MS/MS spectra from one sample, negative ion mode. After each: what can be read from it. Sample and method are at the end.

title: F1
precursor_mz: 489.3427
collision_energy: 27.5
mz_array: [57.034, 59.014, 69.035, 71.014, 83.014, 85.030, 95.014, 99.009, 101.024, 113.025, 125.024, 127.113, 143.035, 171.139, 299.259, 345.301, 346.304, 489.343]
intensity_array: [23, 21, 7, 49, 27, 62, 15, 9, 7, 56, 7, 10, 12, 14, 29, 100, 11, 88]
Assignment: Ion C26H49O8-, likely [M-H]- of C26H50O8; structure open.
Peak assignments: 57.034 = C3H5O-; 59.014 = C2H3O2-; 69.035 = C4H5O-; 71.014 = C3H3O2-; 83.014 = C4H3O2-; 85.030 = C4H5O2-; 95.014 = C5H3O2-; 99.009 = C4H3O3-; 101.024 = C4H5O3-; 113.025 = C5H5O3-; 125.024 = C6H5O3-; 127.113 = C8H15O-; 143.035 = C6H7O4-; 171.139 = C10H19O2-; 299.259 = C18H35O3-; 345.301 = C20H41O4-; 489.343 = C26H49O8- (precursor)

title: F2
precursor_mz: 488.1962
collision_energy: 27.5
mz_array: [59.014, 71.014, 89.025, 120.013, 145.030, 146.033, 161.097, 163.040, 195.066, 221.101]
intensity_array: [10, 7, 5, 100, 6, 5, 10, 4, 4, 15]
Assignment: Tentative formulas, best first: C22H34NO9S- 0.90. If right, neutral C22H35NO9S, [M-H]-. If C22H34NO9S-: fragments: 221.101 C13H17OS-, 195.066 C10H11O4-, 163.040 C9H7O3-, 161.097 C11H13O-, 145.030 C9H5O2-, 120.013 C3H6NO2S-, 89.025 C3H5O3-, 71.014 C3H3O2-, 59.014 C2H3O2-.

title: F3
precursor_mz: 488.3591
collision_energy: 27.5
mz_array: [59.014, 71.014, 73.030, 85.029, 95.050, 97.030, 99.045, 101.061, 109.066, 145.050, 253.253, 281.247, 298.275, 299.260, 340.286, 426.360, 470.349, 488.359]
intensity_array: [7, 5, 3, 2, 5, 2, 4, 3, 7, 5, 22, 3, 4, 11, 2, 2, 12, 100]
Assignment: Tentative composition C26H50NO7-.
Peak assignments: 59.014 = C2H3O2-; 71.014 = C3H3O2-; 73.030 = C3H5O2-; 85.029 = C4H5O2-; 95.050 = C6H7O-; 97.030 = C5H5O2-; 99.045 = C5H7O2-; 101.061 = C5H9O2-; 109.066 = C7H9O-; 145.050 = C6H9O4-; 298.275 = C18H36NO2-; 299.260 = C18H35O3-; 340.286 = C20H38NO3-; 426.360 = C25H48NO4- (CH2O3 lost); 470.349 = C26H48NO6- (H2O lost); 488.359 = C26H50NO7- (precursor)

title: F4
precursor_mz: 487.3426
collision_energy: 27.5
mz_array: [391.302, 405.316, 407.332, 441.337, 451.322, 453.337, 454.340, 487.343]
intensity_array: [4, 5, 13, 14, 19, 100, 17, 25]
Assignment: Composition C30H47O5-; not identified further.

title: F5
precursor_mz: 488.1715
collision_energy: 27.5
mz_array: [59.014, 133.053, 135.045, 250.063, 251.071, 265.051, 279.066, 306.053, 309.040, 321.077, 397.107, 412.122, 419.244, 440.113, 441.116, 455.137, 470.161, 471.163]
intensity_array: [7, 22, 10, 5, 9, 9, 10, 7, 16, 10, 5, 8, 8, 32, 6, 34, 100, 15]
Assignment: Tentative composition C28H26NO7-.

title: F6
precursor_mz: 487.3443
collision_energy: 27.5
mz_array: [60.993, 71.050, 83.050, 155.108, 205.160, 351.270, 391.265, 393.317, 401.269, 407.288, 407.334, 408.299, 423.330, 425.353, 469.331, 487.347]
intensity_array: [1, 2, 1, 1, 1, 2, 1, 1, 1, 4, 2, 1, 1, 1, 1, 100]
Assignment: Mass differences fit CH2O2 + H2O to 423.330. By mass alone: 83.050 C5H7O-, 71.050 C4H7O-.

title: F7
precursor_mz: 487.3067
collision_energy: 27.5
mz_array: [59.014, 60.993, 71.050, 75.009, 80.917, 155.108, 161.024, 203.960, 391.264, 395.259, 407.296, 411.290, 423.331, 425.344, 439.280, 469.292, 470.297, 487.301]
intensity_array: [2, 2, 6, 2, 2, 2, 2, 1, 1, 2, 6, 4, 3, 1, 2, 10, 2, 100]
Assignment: By mass alone: 155.108 C9H15O2-, 75.009 C2H3O3-, 71.050 C4H7O-, 59.014 C2H3O2-.

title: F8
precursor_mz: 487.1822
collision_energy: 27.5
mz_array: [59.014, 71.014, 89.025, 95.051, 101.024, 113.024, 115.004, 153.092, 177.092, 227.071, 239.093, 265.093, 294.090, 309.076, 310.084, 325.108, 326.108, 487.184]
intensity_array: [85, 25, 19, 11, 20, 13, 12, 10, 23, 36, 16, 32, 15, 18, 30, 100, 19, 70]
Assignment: Tentative composition C22H31O12-.
Peak assignments: 59.014 = C2H3O2-; 71.014 = C3H3O2-; 89.025 = C3H5O3-; 95.051 = C6H7O-; 101.024 = C4H5O3-; 113.024 = C5H5O3-; 115.004 = C4H3O4-; 153.092 = C9H13O2-; 177.092 = C11H13O2-; 227.071 = C14H11O3-; 239.093 = C12H15O5-; 325.108 = C19H17O5-; 487.184 = C22H31O12- (precursor)

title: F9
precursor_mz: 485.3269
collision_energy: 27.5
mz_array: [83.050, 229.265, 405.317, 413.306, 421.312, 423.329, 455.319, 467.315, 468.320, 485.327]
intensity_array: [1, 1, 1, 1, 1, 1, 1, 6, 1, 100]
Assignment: Composition C30H45O5-; not identified further.

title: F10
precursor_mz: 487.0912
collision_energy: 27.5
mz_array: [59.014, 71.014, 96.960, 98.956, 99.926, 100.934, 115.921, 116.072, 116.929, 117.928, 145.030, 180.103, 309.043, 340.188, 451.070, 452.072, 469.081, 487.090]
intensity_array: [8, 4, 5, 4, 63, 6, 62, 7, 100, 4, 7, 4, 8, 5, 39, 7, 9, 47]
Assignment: Likely inorganic or metal-containing ion.

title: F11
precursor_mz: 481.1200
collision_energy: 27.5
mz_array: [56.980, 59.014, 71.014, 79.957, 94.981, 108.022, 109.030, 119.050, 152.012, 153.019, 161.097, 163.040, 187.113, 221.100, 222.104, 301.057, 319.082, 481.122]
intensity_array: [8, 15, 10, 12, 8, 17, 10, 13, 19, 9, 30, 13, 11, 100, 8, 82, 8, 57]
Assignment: Mass differences fit C6H12O6 to 301.057. By mass alone: 161.097 C11H13O-, 153.019 C7H5O4-, 119.050 C8H7O-, 109.030 C6H5O2-, 71.014 C3H3O2-, 59.014 C2H3O2-.

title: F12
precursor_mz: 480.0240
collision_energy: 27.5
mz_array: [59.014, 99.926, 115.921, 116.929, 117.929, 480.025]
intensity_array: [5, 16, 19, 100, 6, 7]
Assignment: Likely inorganic or metal-containing ion.

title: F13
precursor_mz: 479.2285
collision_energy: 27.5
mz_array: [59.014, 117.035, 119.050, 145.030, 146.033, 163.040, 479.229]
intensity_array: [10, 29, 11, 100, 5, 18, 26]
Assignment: Ion C25H35O9-, likely [M-H]- of C25H36O9; structure open.
Peak assignments: 59.014 = C2H3O2-; 117.035 = C8H5O-; 119.050 = C8H7O-; 145.030 = C9H5O2-; 163.040 = C9H7O3-; 479.229 = C25H35O9- (precursor)

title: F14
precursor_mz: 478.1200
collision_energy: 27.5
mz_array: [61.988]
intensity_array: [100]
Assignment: Tentative formulas, best first: C18H24NO14- 0.89.

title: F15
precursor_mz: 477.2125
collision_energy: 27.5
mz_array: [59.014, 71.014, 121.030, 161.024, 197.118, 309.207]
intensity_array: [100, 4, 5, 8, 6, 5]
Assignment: Tentative composition C25H33O9-.
Peak assignments: 59.014 = C2H3O2-; 71.014 = C3H3O2-; 121.030 = C7H5O2-; 161.024 = C9H5O3-; 197.118 = C11H17O3-; 309.207 = C18H29O4-

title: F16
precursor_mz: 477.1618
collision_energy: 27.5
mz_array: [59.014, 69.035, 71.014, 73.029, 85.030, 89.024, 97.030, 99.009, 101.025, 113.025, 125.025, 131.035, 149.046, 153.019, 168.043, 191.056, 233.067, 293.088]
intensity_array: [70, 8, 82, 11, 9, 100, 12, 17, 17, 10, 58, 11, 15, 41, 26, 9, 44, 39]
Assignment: [M-H]- of C20H30O13; probably Kelampayoside A, COc1cc(OC2OC(COC3OCC(O)(CO)C3O)C(O)C(O)C2O)cc(OC)c1OC or a near isomer. Likely class: Organooxygen compounds.
Peak assignments: 59.014 = C2H3O2-; 69.035 = C4H5O-; 71.014 = C3H3O2-; 73.029 = C3H5O2-; 85.030 = C4H5O2-; 89.024 = C3H5O3-; 97.030 = C5H5O2-; 99.009 = C4H3O3-; 101.025 = C4H5O3-; 113.025 = C5H5O3-; 125.025 = C6H5O3-; 131.035 = C5H7O4-; 149.046 = C5H9O5-; 153.019 = C7H5O4-; 168.043 = C8H8O4-•; 191.056 = C7H11O6-; 233.067 = C9H13O7-; 293.088 = C11H17O9-

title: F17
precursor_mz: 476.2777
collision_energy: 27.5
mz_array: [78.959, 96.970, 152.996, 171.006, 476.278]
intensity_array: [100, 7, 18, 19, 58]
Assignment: [M-H]- of C23H44NO7P; probably GP-NAE 18:2, CCCCCC=CCC=CCCCCCCCC(=O)NCCOP(=O)(O)OCC(O)CO or a near isomer. Likely class: Glycerophospholipids.
Peak assignments: 78.959 = O3P-; 96.970 = H2O4P-; 152.996 = C3H6O5P-; 171.006 = C3H8O6P-; 476.278 = C23H43NO7P- (precursor)
Chance of each structure for C23H44NO7P [M-H]-: GP-NAE 18:2, CCCCCC=CCC=CCCCCCCCC(=O)NCCOP(=O)(O)OCC(O)CO 78%; none of these 22%

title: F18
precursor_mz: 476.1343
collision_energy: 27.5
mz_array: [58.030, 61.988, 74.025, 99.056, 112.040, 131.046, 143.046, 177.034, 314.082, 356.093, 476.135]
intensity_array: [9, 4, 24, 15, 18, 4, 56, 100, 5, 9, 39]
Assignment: Tentative formulas, best first: C18H26N3O10S- 0.12. By mass alone: 143.046 C5H7N2O3-, 112.040 C5H6NO2-, 99.056 C4H7N2O-, 74.025 C2H4NO2-, 58.030 C2H4NO-. Commonly read as 74.025 (glycinate), though other structures fit.

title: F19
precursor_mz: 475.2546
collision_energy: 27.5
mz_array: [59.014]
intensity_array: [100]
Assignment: Tentative composition C23H39O10-.
Peak assignments: 59.014 = C2H3O2-

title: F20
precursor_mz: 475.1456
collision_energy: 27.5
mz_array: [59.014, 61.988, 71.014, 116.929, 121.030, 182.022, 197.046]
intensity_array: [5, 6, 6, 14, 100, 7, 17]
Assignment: Ion C20H27O13-, likely [M+CH3COO]- of C18H24O11; structure open.
Peak assignments: 59.014 = C2H3O2-; 71.014 = C3H3O2-; 121.030 = C7H5O2-; 197.046 = C9H9O5-
Chance of each structure for C18H24O11 [M+CH3COO]-: O=C(OC1OC(COC2OCC(O)C(O)C2O)C(O)C(O)C1O)c1ccccc1 49%; Paeonicluside, O=Cc1ccccc1OC1OC(COC2OCC(O)C(O)C2O)C(O)C(O)C1O 3%; none of these 48%

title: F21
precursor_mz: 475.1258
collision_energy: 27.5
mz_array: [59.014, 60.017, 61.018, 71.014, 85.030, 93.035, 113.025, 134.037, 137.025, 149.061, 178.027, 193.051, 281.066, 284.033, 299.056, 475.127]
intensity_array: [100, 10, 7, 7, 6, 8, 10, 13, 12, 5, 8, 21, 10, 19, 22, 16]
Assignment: Tentative composition C23H23O11-.
Peak assignments: 59.014 = C2H3O2-; 71.014 = C3H3O2-; 85.030 = C4H5O2-; 93.035 = C6H5O-; 113.025 = C5H5O3-; 134.037 = C8H6O2-•; 137.025 = C7H5O3-; 149.061 = C9H9O2-; 193.051 = C10H9O4-; 281.066 = C13H13O7-; 284.033 = C15H8O6-•; 299.056 = C16H11O6-; 475.127 = C23H23O11- (precursor)

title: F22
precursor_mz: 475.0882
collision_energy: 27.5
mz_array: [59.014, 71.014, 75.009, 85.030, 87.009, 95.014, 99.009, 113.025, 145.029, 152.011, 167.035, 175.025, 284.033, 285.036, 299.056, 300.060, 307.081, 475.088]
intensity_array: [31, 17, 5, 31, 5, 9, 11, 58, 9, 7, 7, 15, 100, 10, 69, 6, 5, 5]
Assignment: Tentatively COc1ccc(-c2cc(=O)c3c(O)cc(O)cc3o2)cc1OC1OC(C(=O)O)C(O)C(O)C1O or a related isomer (C22H20O12, [M-H]-). Likely class: Flavonoids.
Peak assignments: 59.014 = C2H3O2-; 71.014 = C3H3O2-; 75.009 = C2H3O3-; 85.030 = C4H5O2-; 87.009 = C3H3O3-; 95.014 = C5H3O2-; 99.009 = C4H3O3-; 113.025 = C5H5O3-; 145.029 = C9H5O2-; 167.035 = C8H7O4-; 175.025 = C6H7O6-; 284.033 = C15H8O6-•; 299.056 = C16H11O6-; 475.088 = C22H19O12- (precursor)

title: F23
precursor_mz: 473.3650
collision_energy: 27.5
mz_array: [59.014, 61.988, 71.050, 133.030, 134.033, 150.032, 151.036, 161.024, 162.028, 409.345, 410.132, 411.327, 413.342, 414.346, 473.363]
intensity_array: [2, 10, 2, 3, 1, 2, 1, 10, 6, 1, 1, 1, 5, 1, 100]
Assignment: By mass alone: 71.050 C4H7O-, 59.014 C2H3O2-.

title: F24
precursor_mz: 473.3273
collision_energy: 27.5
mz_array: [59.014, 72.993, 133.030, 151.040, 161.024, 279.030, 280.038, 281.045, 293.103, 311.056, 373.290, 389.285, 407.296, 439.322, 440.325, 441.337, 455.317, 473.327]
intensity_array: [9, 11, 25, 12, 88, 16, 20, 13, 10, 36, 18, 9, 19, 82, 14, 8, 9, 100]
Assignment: Composition C29H45O5-; not identified further.

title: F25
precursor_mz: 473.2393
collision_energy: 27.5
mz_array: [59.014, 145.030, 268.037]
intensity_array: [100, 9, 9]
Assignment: Tentative composition C23H37O10-.
Peak assignments: 59.014 = C2H3O2-; 145.030 = C9H5O2-

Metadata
Species named by the depositors: Perilla frutescens
Instrument: Q Exactive
Study: Reference metabolome of Perilla frutescens, several tissues, redundant spectra removed
